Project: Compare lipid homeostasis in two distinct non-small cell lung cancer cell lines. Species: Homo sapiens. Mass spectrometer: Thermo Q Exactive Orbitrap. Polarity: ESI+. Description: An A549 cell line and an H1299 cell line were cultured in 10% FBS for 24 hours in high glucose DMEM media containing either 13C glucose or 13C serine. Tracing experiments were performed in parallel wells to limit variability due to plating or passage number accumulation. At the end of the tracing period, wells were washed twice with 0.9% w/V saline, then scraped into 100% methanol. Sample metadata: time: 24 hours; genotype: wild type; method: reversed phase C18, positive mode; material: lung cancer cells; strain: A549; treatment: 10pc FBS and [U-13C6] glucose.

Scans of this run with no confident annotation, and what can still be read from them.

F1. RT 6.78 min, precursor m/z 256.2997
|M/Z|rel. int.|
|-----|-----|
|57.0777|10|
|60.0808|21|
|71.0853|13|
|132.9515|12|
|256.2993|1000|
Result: Tentatively Trimethyltetradecylammonium, CCCCCCCCCCCCCC[N+](C)(C)C or a related isomer (C17H38N, [M]+). Likely class: Organonitrogen compounds.
Annotated peaks: 60.0808 C3H10N+; 71.0853 C5H11+; 256.2993 precursor
Possible structures for C17H38N [M]+ (probability): Trimethyltetradecylammonium, CCCCCCCCCCCCCC[N+](C)(C)C: 48%; not listed: 52%

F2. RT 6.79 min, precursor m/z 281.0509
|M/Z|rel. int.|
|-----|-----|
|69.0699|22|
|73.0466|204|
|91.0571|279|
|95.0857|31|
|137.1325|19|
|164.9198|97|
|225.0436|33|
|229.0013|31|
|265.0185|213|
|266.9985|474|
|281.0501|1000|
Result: Reads as siloxane background ion.

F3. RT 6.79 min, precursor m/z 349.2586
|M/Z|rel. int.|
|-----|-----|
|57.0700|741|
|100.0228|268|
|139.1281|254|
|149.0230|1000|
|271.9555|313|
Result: Best ion formula, uncertain: C18H37O6+.

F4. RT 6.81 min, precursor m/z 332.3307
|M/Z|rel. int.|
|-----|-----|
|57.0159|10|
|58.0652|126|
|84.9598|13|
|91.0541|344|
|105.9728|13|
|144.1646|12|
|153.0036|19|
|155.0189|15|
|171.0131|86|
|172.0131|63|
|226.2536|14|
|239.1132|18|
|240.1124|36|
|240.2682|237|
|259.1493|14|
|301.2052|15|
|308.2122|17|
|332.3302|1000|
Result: Tentatively Benzyl-dimethyl-tetradecylammonium, CCCCCCCCCCCCCC[N+](C)(C)Cc1ccccc1 or a related isomer (C23H42N, [M]+). Likely class: Benzene and substituted derivatives.
Annotated peaks: 58.0652 C3H8N+; 91.0541 C7H7+; 240.2682 C16H34N+; 332.3302 precursor
Possible structures for C23H42N [M]+ (probability): Benzyl-dimethyl-tetradecylammonium, CCCCCCCCCCCCCC[N+](C)(C)Cc1ccccc1: 62%; not listed: 38%

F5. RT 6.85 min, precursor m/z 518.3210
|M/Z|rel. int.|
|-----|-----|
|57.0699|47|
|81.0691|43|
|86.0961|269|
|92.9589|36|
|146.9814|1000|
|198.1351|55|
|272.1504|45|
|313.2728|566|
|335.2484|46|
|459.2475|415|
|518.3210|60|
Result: A weak lead: LPC 16:0, C24H50NO7P, [M+Na]+.
Annotated peaks: 57.0699 C4H9+; 81.0691 C6H9+; 86.0961 C5H12N+; 146.9814 C2H5NaO4P+; 313.2728 C19H37O3+; 459.2475 C21H41NaO7P+; 518.3210 precursor

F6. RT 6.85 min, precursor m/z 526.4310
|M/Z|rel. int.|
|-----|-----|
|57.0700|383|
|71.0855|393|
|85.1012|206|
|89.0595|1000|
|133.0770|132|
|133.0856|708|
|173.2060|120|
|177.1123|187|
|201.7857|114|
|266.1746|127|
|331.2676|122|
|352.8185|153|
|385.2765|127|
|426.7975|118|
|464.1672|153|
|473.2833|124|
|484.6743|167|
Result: Tentatively CCCCCCCCCCCCCOCCOCCOCCOCCOCCOCCOCCO or a related isomer (C27H56O8, [M+NH4]+). Likely class: Organooxygen compounds.
Annotated peaks: 57.0700 C4H9+; 71.0855 C5H11+; 85.1012 C6H13+; 266.1746 C15H24NO3+
Possible structures for C27H56O8 [M+NH4]+ (probability): CCCCCCCCCCCCCOCCOCCOCCOCCOCCOCCOCCO: 66%; CC(C)CCCCCCCCCCOCCOCCOCCOCCOCCOCCOCCO: 4%; not listed: 30%

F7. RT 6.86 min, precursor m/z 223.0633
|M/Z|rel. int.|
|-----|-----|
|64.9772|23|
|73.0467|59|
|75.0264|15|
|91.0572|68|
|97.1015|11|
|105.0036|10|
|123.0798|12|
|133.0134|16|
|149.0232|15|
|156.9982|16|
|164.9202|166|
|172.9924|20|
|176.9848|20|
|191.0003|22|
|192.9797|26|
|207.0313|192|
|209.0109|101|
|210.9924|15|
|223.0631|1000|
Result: Reads as siloxane background ion.

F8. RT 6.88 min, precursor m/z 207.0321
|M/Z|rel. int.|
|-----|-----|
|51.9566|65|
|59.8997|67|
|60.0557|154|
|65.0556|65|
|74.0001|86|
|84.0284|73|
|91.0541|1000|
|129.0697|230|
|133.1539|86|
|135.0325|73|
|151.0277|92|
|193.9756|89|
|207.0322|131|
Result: By mass alone: 91.0541 C7H7+. Often a marker: 91.0541 (benzyl or tropylium); isomers are possible. Formula: undetermined. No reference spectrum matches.

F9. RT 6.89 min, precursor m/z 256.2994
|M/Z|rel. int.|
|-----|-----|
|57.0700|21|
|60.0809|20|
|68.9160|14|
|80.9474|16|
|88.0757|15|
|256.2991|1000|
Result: Tentatively Trimethyltetradecylammonium, CCCCCCCCCCCCCC[N+](C)(C)C or a related isomer (C17H38N, [M]+).

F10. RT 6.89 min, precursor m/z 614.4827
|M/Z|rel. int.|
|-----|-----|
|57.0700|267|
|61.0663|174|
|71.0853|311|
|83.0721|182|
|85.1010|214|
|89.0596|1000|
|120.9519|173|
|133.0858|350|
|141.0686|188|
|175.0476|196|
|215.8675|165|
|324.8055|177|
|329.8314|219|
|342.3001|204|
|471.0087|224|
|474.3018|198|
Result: Tentatively CCCCCCCCCCCCCOCCOCCOCCOCCOCCOCCOCCOCCOCCO or a related isomer (C31H64O10, [M+NH4]+).
Annotated peaks: 57.0700 C4H9+; 71.0853 C5H11+; 85.1010 C6H13+; 89.0596 C4H9O2+; 133.0858 C6H13O3+; 141.0686 C11H9+
Possible structures for C31H64O10 [M+NH4]+ (probability): CCCCCCCCCCCCCOCCOCCOCCOCCOCCOCCOCCOCCOCCO: 39%; not listed: 61%

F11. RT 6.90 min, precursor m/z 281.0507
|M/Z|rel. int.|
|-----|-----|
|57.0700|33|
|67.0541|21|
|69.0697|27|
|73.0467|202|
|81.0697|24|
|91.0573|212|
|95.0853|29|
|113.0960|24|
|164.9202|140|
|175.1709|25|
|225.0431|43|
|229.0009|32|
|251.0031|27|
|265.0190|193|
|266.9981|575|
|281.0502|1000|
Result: Reads as siloxane background ion.

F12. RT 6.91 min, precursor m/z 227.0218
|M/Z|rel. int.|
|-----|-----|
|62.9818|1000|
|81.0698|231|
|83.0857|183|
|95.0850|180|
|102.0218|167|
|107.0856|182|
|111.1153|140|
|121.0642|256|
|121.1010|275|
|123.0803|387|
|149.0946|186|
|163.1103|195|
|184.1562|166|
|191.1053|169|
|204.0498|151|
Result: Formula: undetermined. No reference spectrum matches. The spectrum may be mixed.

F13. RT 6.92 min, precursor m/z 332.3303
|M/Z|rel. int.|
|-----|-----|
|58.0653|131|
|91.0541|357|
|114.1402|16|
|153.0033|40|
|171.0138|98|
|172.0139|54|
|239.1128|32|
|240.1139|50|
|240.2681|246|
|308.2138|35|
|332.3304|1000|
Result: Tentatively Benzyl-dimethyl-tetradecylammonium, CCCCCCCCCCCCCC[N+](C)(C)Cc1ccccc1 or a related isomer (C23H42N, [M]+). Likely class: Benzene and substituted derivatives.
Annotated peaks: 58.0653 C3H8N+; 91.0541 C7H7+; 240.2681 C16H34N+; 332.3304 precursor
Possible structures for C23H42N [M]+ (probability): Benzyl-dimethyl-tetradecylammonium, CCCCCCCCCCCCCC[N+](C)(C)Cc1ccccc1: 62%; not listed: 38%

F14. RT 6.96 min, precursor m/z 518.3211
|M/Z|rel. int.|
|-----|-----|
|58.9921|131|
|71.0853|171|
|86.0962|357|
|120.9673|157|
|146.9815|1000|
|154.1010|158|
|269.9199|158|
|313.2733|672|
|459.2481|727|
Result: A weak lead: LPC 16:0, C24H50NO7P, [M+Na]+.
Annotated peaks: 71.0853 C5H11+; 86.0962 C5H12N+; 120.9673 C2H2O4P+; 146.9815 C2H5NaO4P+; 313.2733 C19H37O3+; 459.2481 C21H41NaO7P+

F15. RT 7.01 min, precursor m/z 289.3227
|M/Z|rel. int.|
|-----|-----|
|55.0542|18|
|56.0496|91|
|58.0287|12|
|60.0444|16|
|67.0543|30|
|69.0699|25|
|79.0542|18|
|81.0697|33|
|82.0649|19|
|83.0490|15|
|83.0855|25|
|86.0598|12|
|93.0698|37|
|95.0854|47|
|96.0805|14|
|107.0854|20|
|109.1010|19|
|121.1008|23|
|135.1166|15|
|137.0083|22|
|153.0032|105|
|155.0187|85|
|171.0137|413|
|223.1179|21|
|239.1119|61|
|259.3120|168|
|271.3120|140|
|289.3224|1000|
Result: Losses from the precursor: H2O to 271.3120, CH2O to 259.3120. By mass alone: 83.0855 C6H11+, 81.0697 C6H9+, 69.0699 C5H9+, 67.0543 C5H7+, 56.0496 C3H6N+. Formula: undetermined. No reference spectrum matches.
